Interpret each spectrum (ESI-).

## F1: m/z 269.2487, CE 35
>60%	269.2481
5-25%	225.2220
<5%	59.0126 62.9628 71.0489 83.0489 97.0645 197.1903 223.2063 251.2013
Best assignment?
The ion is C17H33O2-. This scan alone may not settle the call. Observed at 89 s.

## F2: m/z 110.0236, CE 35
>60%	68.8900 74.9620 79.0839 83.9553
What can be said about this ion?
Likely inorganic or metal-containing ion. (p = 0.65). Observed at 81 s.

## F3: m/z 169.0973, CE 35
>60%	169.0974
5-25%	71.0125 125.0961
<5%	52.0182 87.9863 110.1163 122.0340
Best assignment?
The ion is C8H13N2O2-. This scan alone may not settle the call. Observed at 37 s.

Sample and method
Sample origin: Mus musculus
Acquired on: Thermo Q Exactive Orbitrap
Material: fetal heart
Health: diabetic pregnancy (hyperglycemic)
Time: embryonic day 10
Genotype: Akita diabetic dam
Treatment: 13C-glucose infusion of dam for 3 hours
Project: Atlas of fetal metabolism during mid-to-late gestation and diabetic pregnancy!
